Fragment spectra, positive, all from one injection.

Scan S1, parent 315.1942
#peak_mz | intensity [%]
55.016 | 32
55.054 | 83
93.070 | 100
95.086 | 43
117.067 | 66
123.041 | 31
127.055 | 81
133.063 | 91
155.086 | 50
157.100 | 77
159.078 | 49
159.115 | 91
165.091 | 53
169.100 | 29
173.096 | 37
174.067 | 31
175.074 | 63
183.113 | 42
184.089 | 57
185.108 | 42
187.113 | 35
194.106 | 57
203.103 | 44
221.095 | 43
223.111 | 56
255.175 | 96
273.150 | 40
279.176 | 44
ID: Composition C20H27O3+; not identified further. Elutes at 17.0 min.

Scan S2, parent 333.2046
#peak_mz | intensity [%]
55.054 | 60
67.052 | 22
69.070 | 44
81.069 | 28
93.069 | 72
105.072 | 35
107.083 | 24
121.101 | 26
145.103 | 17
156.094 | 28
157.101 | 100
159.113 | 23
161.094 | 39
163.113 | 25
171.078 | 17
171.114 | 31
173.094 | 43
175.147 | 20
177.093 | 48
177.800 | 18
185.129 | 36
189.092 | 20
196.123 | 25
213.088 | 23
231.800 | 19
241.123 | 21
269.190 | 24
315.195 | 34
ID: Likely formula C20H28O4 ([M+H]+, ion C20H29O4+). Elutes at 17.0 min.

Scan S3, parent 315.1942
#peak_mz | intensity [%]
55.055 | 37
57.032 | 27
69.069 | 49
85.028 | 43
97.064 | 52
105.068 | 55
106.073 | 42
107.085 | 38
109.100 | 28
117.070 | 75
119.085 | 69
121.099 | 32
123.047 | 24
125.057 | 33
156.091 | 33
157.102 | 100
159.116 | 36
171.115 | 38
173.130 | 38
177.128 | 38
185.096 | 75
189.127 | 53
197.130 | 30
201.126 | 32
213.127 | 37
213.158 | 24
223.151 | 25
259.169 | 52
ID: Composition C20H27O3+; not identified further. Elutes at 17.0 min.

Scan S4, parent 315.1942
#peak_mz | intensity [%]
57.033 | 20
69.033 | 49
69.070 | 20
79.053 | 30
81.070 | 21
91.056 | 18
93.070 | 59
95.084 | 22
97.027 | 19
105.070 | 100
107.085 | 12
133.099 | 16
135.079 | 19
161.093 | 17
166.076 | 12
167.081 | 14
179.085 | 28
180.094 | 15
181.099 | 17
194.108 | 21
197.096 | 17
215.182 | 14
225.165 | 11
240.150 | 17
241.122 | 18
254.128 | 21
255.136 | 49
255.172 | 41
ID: Composition C20H27O3+; not identified further. Elutes at 16.9 min.

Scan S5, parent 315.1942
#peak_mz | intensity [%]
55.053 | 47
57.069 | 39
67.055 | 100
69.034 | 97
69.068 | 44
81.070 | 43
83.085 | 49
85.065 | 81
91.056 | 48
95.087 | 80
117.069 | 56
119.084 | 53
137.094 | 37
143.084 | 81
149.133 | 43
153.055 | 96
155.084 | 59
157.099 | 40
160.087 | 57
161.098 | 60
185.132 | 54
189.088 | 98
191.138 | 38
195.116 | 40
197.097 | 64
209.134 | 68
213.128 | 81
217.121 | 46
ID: Composition C20H27O3+; not identified further. Elutes at 16.9 min.

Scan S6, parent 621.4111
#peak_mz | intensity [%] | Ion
57.070 | 6 | C4H9+
69.070 | 15 | C5H9+
72.090 | 12 | 
81.069 | 6 | 
83.085 | 10 | C6H11+
139.037 | 15 | 
153.055 | 7 | C8H9O3+
157.085 | 6 | 
193.046 | 6 | 
219.026 | 6 | 
228.204 | 11 | 
251.101 | 8 | 
266.092 | 6 | 
269.118 | 15 | C17H17O3+
294.087 | 17 | 
309.107 | 15 | 
311.130 | 12 | 
325.104 | 6 | 
337.108 | 26 | C20H17O5+
339.123 | 14 | C20H19O5+
343.118 | 100 | C19H19O6+
345.272 | 4 | 
351.122 | 25 | C21H19O5+
355.118 | 12 | C20H19O6+
364.166 | 10 | C23H24O4+•
577.379 | 5 | 
603.401 | 18 | 
621.417 | 4 | C39H57O6+ (precursor)
ID: Best ion formula, uncertain: C39H57O6+. Elutes at 16.9 min.

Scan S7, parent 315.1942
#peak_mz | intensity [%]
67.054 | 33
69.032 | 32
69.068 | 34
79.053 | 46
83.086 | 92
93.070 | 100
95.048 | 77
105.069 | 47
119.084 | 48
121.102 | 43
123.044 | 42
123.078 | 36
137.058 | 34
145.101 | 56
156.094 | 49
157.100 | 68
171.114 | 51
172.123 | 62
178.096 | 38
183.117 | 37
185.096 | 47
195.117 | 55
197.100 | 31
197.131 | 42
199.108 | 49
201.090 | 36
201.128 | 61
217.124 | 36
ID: Composition C20H27O3+; not identified further. Elutes at 16.9 min.

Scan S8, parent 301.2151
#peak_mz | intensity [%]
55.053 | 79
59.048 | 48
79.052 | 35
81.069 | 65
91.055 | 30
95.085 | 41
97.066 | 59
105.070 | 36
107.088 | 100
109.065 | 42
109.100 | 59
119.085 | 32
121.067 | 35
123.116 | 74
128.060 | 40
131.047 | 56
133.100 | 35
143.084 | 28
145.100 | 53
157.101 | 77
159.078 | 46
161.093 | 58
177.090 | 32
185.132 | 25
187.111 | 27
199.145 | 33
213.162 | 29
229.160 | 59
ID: Composition C20H29O2+; not identified further. Elutes at 17.0 min.

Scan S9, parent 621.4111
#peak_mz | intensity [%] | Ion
55.054 | 10 | C4H7+
57.069 | 7 | C4H9+
71.084 | 7 | 
97.101 | 9 | C7H13+
173.129 | 6 | 
193.050 | 18 | C10H9O4+
205.049 | 6 | C11H9O4+
219.064 | 6 | 
241.158 | 4 | C17H21O+
269.118 | 9 | C17H17O3+
293.114 | 5 | 
297.109 | 4 | 
311.105 | 5 | C22H15O2+
312.087 | 4 | 
325.106 | 18 | C19H17O5+
337.108 | 27 | C20H17O5+
337.141 | 14 | 
339.123 | 19 | C20H19O5+
340.124 | 9 | 
343.117 | 100 | C19H19O6+
344.117 | 20 | 
344.167 | 5 | 
351.116 | 5 | 
355.119 | 14 | C20H19O6+
379.195 | 5 | 
393.207 | 5 | C25H29O4+
603.399 | 8 | 
621.419 | 7 | C39H57O6+ (precursor)
ID: Best ion formula, uncertain: C39H57O6+. Elutes at 16.9 min.
Candidates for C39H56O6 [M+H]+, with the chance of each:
- COc1cc(O)c2c(=O)c(Oc3c(C)c(C)c4c(c3C)CCC(C)(CCCC(C)CCCC(C)CCCC(C)C)O4)coc2c1 (in silico), p=0.10
- not listed, p=0.90

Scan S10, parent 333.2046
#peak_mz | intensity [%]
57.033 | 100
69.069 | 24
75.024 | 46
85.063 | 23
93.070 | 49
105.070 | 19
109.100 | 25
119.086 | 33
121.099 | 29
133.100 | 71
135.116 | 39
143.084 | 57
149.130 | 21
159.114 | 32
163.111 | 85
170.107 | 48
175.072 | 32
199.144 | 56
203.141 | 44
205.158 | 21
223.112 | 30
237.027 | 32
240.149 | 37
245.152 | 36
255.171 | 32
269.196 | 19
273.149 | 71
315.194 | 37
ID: Composition C20H29O4+; not identified further. Elutes at 16.9 min.

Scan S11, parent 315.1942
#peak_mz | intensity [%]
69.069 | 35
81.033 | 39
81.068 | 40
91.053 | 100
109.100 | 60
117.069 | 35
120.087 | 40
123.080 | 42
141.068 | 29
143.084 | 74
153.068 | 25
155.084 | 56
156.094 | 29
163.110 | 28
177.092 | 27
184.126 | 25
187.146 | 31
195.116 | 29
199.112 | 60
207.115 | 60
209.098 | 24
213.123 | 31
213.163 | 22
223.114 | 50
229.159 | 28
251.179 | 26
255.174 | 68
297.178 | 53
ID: Likely formula C20H26O3 ([M+H]+, ion C20H27O3+). Elutes at 16.9 min.

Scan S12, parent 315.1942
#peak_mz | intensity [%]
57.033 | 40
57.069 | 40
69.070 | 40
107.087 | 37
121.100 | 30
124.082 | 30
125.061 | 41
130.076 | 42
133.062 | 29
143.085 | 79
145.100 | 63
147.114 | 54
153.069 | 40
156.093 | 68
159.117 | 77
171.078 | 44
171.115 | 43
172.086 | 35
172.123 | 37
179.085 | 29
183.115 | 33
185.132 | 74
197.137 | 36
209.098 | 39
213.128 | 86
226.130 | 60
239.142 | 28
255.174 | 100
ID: Composition C20H27O3+; not identified further. Elutes at 17.1 min.

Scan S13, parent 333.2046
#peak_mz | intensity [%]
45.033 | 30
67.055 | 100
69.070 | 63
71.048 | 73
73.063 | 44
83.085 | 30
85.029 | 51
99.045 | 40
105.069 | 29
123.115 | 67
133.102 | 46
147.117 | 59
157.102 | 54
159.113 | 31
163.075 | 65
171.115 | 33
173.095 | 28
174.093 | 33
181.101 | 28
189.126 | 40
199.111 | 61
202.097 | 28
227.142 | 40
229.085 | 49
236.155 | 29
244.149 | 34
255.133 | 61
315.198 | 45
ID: Likely formula C20H28O4 ([M+H]+, ion C20H29O4+). Elutes at 17.1 min.

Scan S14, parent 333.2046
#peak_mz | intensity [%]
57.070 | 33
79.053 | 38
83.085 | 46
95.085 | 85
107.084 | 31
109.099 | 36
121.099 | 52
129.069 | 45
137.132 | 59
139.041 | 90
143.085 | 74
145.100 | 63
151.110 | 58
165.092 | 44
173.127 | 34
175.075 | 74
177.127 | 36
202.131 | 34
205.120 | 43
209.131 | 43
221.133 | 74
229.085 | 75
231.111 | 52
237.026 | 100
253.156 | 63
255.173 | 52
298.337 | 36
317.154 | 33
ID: Likely formula C20H28O4 ([M+H]+, ion C20H29O4+). Some main peaks are unassigned, so the spectrum may be mixed. Elutes at 17.0 min.

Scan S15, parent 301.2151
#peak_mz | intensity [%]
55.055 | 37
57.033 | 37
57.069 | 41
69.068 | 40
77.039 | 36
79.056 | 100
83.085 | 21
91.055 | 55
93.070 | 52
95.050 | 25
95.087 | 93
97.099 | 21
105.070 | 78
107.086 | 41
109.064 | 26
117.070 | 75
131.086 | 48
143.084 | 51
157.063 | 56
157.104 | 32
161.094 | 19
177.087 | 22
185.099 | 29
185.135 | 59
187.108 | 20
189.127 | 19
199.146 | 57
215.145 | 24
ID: Composition C20H29O2+; not identified further. Elutes at 16.9 min.

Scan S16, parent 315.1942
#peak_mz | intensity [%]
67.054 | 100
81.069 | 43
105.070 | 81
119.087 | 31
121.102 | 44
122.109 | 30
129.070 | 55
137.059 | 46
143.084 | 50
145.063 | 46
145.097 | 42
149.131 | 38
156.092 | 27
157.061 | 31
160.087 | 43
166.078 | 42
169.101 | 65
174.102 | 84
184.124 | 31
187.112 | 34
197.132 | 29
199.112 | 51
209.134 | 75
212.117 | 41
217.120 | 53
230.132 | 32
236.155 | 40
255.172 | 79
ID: Composition C20H27O3+; not identified further. Elutes at 16.9 min.

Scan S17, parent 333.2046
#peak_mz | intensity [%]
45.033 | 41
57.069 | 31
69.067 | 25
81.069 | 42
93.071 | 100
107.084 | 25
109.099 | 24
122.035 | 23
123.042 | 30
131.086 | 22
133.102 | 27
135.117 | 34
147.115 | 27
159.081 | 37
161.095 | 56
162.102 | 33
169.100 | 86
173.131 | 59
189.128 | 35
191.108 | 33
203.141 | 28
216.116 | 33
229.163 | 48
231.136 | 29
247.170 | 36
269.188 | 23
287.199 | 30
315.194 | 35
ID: Likely formula C20H28O4 ([M+H]+, ion C20H29O4+). Elutes at 17.0 min.

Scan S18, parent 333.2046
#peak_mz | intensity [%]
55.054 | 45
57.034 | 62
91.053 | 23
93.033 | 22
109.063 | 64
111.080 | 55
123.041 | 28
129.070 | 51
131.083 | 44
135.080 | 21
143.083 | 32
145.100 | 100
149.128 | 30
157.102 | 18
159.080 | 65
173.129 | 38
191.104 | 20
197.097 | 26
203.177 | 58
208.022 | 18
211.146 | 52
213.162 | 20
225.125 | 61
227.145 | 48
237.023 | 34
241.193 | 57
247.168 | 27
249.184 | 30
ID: Composition C20H29O4+; not identified further. Elutes at 17.0 min.

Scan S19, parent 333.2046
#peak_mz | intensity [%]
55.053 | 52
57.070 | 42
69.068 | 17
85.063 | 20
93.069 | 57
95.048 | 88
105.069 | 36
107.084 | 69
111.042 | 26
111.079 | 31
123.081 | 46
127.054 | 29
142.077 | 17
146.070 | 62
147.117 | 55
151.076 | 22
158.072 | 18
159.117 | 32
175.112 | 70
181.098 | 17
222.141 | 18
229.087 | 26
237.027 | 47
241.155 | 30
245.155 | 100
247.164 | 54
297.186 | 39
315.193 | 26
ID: Composition C20H29O4+; not identified further. Elutes at 16.9 min.

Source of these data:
Organism or sample type: Sandwithia guyanensis
Mass spectrometer: 6520 Quadrupole Time-of-Flight LC/MS
Preparation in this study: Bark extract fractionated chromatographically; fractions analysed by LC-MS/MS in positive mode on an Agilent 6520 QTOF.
Material: bark
Fraction: F6
Title: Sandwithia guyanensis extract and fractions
Keywords: Sandwithia, Euphorbiaceae
MassIVE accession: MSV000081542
